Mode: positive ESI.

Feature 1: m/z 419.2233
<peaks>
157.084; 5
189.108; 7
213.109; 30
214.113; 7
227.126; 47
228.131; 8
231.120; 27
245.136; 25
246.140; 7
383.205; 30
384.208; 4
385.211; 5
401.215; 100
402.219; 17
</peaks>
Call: Best ion formula, uncertain: C20H35O9+. Eluted at 244 s.
Annotated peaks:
  401.215: C20H33O8+ (H2O lost)
  383.205: C20H31O7+ (2 H2O lost)
  245.136: C12H21O5+
  231.120: C11H19O5+
  227.126: C12H19O4+
  213.109: C11H17O4+
  157.084: C8H13O3+

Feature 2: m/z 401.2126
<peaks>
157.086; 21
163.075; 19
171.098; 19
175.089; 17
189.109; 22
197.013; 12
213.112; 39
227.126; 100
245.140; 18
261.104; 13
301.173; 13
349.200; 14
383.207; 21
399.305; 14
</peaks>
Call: [M+H]+ of C20H32O8; a weak lead is (AA-BD)2 cylic, O=C1CCCCC(=O)OCCCCOC(=O)CCCCC(=O)OCCCCO1 or something close to it. A better scan would help confirm this. Estimated probability 0.52. Eluted at 244 s.
Annotated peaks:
  383.207: C20H31O7+ (H2O lost)
  227.126: C12H19O4+
  213.112: C11H17O4+
  189.109: C9H17O4+
  163.075: C10H11O2+
  157.086: C8H13O3+
Ranked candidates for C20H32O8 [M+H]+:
  0.19 (AA-BD)2 cylic, O=C1CCCCC(=O)OCCCCOC(=O)CCCCC(=O)OCCCCO1
  0.08 1,4,13,16-tetraoxacyclotetracosane-5,12,17,24-tetrone, O=C1CCCCCCC(=O)OCCOC(=O)CCCCCCC(=O)OCCO1
  0.73 something else

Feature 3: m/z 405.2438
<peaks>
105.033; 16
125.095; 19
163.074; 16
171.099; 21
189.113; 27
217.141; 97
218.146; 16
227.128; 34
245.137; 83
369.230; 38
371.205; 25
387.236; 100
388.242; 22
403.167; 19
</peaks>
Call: Best ion formula, uncertain: C20H37O8+. Eluted at 246 s.
Annotated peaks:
  387.236: C20H35O7+ (H2O lost)
  371.205: C19H31O7+ (CH6O lost)
  245.137: C12H21O5+
  227.128: C12H19O4+
  217.141: C11H21O4+
  189.113: C9H17O4+
  171.099: C9H15O3+
  163.074: C10H11O2+
  125.095: C8H13O+
  105.033: C7H5O+

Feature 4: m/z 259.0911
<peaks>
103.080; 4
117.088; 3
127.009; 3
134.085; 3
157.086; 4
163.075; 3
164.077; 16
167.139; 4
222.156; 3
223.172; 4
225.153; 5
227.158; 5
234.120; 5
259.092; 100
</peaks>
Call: Best ion formula, uncertain: C13H16NaO4+. This ion alone may not settle the call. Eluted at 247 s.

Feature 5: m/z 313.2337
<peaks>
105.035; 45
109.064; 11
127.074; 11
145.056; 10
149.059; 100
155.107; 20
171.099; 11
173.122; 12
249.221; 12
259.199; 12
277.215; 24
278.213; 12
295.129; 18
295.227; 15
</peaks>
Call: Best ion formula, uncertain: C18H33O4+. A better scan would help confirm this. Estimated probability 0.75. Eluted at 248 s.
Annotated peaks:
  295.227: C18H31O3+ (H2O lost)
  277.215: C18H29O2+ (2 H2O lost)
  249.221: C17H29O+ (CH2O2 + H2O lost)
  171.099: C9H15O3+
  155.107: C9H15O2+
  149.059: C9H9O2+
  127.074: C7H11O2+
  109.064: C7H9O+
  105.035: C7H5O+

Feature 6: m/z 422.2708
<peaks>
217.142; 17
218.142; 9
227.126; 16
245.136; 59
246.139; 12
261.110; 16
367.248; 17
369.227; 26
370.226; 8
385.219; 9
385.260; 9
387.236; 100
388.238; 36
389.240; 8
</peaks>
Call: Likely formula C21H34F2O5 ([M+NH4]+, ion C21H38F2NO5+). Estimated probability 0.78. Eluted at 249 s.
Annotated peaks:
  387.236: C21H33F2O4+ (H2O + NH3 lost)
  261.110: C12H18FO5+
  217.142: C11H21O4+
Ranked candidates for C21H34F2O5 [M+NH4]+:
  0.47 cobiprostone, CCC(C)CC(F)(F)C1(O)CCC2C(CC(=O)C2CCCCCCC(=O)O)O1
  0.53 something else

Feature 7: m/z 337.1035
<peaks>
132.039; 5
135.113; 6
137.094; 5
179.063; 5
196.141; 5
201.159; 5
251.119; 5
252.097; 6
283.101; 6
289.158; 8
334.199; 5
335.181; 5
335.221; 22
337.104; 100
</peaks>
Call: Composition C18H18NaO5+; not identified further. This ion alone may not settle the call. Eluted at 251 s.

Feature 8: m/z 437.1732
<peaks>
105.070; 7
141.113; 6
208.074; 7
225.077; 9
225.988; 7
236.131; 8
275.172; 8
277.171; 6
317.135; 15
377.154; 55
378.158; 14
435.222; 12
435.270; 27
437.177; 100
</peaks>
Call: Best ion formula, uncertain: C20H30NaO9+. A better scan would help confirm this. Eluted at 253 s.

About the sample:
Source: Homo sapiens
MS platform: maXis
Material: skin swab
Study: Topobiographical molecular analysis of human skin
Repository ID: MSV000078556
